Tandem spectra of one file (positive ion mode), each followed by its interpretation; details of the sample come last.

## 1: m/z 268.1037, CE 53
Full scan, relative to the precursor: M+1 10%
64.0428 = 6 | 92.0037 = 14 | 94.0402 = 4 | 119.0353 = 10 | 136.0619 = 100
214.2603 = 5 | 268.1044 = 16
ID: Tentatively Adenosine, Nc1ncnc2c1ncn2C1OC(CO)C(O)C1O or a related isomer (C10H13N5O4, [M+H]+). Eluted at 6.1 min.
Assigned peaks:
- 268.1044: C10H14N5O4+ precursor
- 136.0619: C5H6N5+
- 119.0353: C5H3N4+
- 94.0402: C4H4N3+
Possible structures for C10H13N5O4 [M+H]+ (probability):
- Adenosine, Nc1ncnc2c1ncn2C1OC(CO)C(O)C1O 0.33
- 2-(hydroxymethyl)-5-(2-imino-1H-purin-9-yl)oxolane-3,4-diol, N=c1nc2c(c[nH]1)ncn2C1OC(CO)C(O)C1O 0.04
- something else 0.63

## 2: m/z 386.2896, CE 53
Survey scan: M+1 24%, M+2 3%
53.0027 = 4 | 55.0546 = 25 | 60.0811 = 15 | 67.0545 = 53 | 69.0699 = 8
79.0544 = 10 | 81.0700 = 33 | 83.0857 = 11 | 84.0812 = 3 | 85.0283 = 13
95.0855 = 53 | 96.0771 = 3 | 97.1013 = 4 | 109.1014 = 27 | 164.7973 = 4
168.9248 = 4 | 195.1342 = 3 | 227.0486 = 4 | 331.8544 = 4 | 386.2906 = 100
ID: Ion formula C21H40NO5+; adduct and structure open. This scan alone may not settle the call. Eluted at 6.1 min.
Assigned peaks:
- 386.2906: C21H40NO5+ precursor
- 109.1014: C8H13+
- 97.1013: C7H13+
- 95.0855: C7H11+
- 85.0283: C4H5O2+
- 84.0812: C5H10N+
- 83.0857: C6H11+
- 81.0700: C6H9+
- 79.0544: C6H7+
- 69.0699: C5H9+
- 67.0545: C5H7+
- 60.0811: C3H10N+
- 55.0546: C4H7+
- 53.0027: C3HO+

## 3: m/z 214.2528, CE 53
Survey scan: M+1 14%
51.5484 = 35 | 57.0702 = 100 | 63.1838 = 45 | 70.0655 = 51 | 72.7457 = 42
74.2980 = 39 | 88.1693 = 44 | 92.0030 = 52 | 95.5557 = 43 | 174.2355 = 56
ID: Ion formula C14H32N+; adduct and structure open. Some main peaks are unassigned, so the spectrum may be mixed. Eluted at 3.7 min.

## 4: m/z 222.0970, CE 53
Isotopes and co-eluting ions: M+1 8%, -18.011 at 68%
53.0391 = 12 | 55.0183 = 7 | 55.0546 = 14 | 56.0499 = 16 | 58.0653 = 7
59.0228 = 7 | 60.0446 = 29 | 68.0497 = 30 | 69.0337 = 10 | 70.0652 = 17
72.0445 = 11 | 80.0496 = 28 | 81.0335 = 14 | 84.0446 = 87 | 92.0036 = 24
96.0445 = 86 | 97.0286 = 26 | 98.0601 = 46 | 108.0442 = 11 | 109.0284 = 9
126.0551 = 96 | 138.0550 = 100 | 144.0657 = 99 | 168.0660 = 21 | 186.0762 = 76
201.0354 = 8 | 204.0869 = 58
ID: Likely N-acetylglucosamine, CC(=O)NC1C(O)OC(CO)C(O)C1O or a close isomer (C8H15NO6, [M+H]+). Class: Organooxygen compounds. Eluted at 7.5 min.
Assigned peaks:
- 204.0869: C8H14NO5+
- 186.0762: C8H12NO4+
- 168.0660: C8H10NO3+
- 144.0657: C6H10NO3+
- 138.0550: C7H8NO2+
- 126.0551: C6H8NO2+
- 109.0284: C6H5O2+
- 108.0442: C6H6NO+
- 98.0601: C5H8NO+
- 97.0286: C5H5O2+
- 96.0445: C5H6NO+
- 84.0446: C4H6NO+
- 81.0335: C5H5O+
- 80.0496: C5H6N+
- 72.0445: C3H6NO+
- 70.0652: C4H8N+
- 69.0337: C4H5O+
- 68.0497: C4H6N+
- 60.0446: C2H6NO+
- 58.0653: C3H8N+
- 56.0499: C3H6N+
- 55.0546: C4H7+
- 55.0183: C3H3O+
- 53.0391: C4H5+

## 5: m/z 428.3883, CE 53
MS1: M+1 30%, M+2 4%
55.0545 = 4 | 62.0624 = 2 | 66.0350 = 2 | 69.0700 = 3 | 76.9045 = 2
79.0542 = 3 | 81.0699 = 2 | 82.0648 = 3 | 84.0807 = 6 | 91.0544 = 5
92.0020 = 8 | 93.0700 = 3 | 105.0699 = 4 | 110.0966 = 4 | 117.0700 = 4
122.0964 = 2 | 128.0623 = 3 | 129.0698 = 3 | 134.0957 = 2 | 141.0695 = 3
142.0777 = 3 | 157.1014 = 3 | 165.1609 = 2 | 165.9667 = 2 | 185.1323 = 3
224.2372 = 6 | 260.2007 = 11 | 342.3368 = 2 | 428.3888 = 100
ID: Low-mass fragments fit 157.1014 C12H13+, 129.0698 C10H9+, 122.0964 C8H12N+, 117.0700 C9H9+, 110.0966 C7H12N+, 105.0699 C8H9+, 93.0700 C7H9+, 91.0544 C7H7+, 84.0807 C5H10N+, 82.0648 C5H8N+, 81.0699 C6H9+, 79.0542 C6H7+, 69.0700 C5H9+, 55.0545 C4H7+. Often a marker: 91.0544 (benzyl or tropylium), 84.0807 (lysine or pipecolate immonium); isomers are possible. Formula: undetermined. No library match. Eluted at 3.7 min.

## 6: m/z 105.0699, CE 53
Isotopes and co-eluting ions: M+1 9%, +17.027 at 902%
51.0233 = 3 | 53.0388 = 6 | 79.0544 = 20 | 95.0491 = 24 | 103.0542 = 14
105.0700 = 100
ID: Ion formula C8H9+; adduct and structure open. Eluted at 6.8 min.

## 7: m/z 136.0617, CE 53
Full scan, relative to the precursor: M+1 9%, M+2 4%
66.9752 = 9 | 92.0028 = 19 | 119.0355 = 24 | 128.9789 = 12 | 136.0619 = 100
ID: Ion formula C5H6N5+; adduct and structure open. Eluted at 5.7 min.

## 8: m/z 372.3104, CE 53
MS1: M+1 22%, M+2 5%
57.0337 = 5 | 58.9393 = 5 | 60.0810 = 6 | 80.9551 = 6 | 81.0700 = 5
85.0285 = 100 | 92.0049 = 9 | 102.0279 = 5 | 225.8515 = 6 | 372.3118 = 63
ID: Tentative composition C21H42NO4+. Class: Fatty Acyls. Eluted at 5.7 min.
Assigned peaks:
- 372.3118: C21H42NO4+ precursor
- 85.0285: C4H5O2+
- 81.0700: C6H9+
- 60.0810: C3H10N+
- 57.0337: C3H5O+

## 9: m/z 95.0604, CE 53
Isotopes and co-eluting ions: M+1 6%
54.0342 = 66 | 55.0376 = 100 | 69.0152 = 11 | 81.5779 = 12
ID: Tentative composition C5H7N2+. Some main peaks are unassigned, so the spectrum may be mixed. Eluted at 6.1 min.

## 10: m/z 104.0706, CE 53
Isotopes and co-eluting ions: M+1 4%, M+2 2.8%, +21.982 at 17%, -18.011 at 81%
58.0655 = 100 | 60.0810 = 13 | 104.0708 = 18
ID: Likely formula C4H9NO2 ([M+H]+, ion C4H10NO2+). Class: Carboxylic acids and derivatives. Eluted at 4.2 min.
Assigned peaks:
- 104.0708: C4H10NO2+ precursor
- 60.0810: C3H10N+
- 58.0655: C3H8N+
Possible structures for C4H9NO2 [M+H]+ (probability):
- Dimethylglycine, CN(C)CC(=O)O 0.27
- N-Ethylglycine, CCNCC(=O)O 0.04
- 3-amino-1-hydroxybutan-2-one, CC(N)C(=O)CO 0.04
- something else 0.65

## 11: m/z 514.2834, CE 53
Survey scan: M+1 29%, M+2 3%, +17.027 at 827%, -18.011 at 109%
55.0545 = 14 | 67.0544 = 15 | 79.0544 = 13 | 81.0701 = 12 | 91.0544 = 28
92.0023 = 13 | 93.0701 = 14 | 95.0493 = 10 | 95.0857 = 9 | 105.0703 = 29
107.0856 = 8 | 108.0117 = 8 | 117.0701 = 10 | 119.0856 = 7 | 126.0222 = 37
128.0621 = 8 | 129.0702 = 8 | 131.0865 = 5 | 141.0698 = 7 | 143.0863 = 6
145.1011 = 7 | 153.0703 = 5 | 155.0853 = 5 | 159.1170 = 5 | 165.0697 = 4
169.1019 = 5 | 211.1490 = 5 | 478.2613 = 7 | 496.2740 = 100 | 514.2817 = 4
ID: Tentative composition C26H44NO7S+. Class: Steroids and steroid derivatives. Eluted at 3.0 min.
Assigned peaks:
- 514.2817: C26H44NO7S+ precursor
- 496.2740: C26H42NO6S+
- 211.1490: C16H19+
- 169.1019: C13H13+
- 165.0697: C13H9+
- 159.1170: C12H15+
- 155.0853: C12H11+
- 153.0703: C12H9+
- 145.1011: C11H13+
- 143.0863: C11H11+
- 141.0698: C11H9+
- 131.0865: C10H11+
- 129.0702: C10H9+
- 126.0222: C2H8NO3S+
- 119.0856: C9H11+
- 117.0701: C9H9+
- 108.0117: C2H6NO2S+
- 107.0856: C8H11+
- 105.0703: C8H9+
- 95.0857: C7H11+
- 95.0493: C6H7O+
- 93.0701: C7H9+
- 91.0544: C7H7+
- 81.0701: C6H9+
- 79.0544: C6H7+
- 67.0544: C5H7+
- 55.0545: C4H7+

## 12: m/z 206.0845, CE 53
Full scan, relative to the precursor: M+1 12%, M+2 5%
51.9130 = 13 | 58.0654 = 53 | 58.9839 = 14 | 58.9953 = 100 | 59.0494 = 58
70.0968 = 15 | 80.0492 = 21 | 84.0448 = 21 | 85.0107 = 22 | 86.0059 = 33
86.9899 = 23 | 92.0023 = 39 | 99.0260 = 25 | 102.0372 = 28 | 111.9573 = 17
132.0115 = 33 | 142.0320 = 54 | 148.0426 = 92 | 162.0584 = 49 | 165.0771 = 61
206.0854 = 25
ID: Likely formula C8H15NO3S ([M+H]+, ion C8H16NO3S+). Class: Carboxylic acids and derivatives. Eluted at 6.0 min.
Assigned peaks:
- 206.0854: C8H16NO3S+ precursor
- 162.0584: C6H12NO2S+
- 148.0426: C5H10NO2S+
- 142.0320: C6H8NOS+
- 132.0115: C4H6NO2S+
- 102.0372: C4H8NS+
- 99.0260: C5H7S+
- 86.9899: C3H3OS+
- 86.0059: C3H4NS+
- 85.0107: C4H5S+
- 84.0448: C4H6NO+
- 80.0492: C5H6N+
- 59.0494: C3H7O+
- 58.9953: C2H3S+
- 58.0654: C3H8N+
Possible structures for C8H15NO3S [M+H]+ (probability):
- CC(=O)CC(C)NC(CS)C(=O)O 0.22
- CC(O)C(C)C1NC(C(=O)O)CS1 (in silico) 0.06
- something else 0.72

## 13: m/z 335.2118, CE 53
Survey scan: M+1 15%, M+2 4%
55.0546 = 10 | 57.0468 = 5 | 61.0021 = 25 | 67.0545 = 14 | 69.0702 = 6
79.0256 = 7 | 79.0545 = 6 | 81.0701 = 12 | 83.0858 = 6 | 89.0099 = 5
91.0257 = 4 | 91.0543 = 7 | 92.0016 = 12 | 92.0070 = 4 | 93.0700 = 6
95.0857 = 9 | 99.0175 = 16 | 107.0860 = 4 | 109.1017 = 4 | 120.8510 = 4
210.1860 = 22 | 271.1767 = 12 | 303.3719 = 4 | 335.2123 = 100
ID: Low-mass fragments fit 109.1017 C8H13+, 107.0860 C8H11+, 95.0857 C7H11+, 93.0700 C7H9+, 91.0543 C7H7+, 83.0858 C6H11+, 81.0701 C6H9+, 79.0545 C6H7+, 69.0702 C5H9+, 67.0545 C5H7+, 55.0546 C4H7+. Often a marker: 91.0543 (benzyl or tropylium); isomers are possible. Formula: undetermined. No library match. Eluted at 2.8 min.

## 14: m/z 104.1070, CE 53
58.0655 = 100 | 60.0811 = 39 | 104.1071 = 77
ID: Tentatively Choline, C[N+](C)(C)CCO or a related isomer (C5H14NO, [M]+). Class: Organonitrogen compounds. The spectrum may be mixed. Eluted at 5.0 min.
Assigned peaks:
- 104.1071: C5H14NO+ precursor
- 60.0811: C3H10N+
- 58.0655: C3H8N+
Possible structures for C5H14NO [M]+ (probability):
- Choline, C[N+](C)(C)CCO 0.46
- something else 0.54

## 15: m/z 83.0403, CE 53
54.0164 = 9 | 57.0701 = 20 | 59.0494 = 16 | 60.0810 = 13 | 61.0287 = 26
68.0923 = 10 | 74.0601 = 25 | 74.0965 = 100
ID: Formula: undetermined. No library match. The spectrum may be mixed. Eluted at 6.9 min.

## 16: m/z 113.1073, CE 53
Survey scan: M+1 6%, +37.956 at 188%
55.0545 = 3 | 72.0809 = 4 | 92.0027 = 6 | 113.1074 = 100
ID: Ion formula C6H13N2+; adduct and structure open. Class: Imidolactams. Eluted at 5.9 min.
Assigned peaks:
- 113.1074: C6H13N2+ precursor
- 72.0809: C4H10N+
- 55.0545: C4H7+

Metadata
Mass spectrometer: Thermo Q Exactive Orbitrap
Preparation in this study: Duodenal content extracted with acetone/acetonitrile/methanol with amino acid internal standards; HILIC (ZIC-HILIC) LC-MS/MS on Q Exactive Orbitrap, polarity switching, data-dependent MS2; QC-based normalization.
Run details: run type: pooled QC; material: Duodenum; chromatography: HILIC; Merck SeQuant ZIC-HILIC (150 x 2.1 mm, 5 µm); treatment group: Quality Control
Title: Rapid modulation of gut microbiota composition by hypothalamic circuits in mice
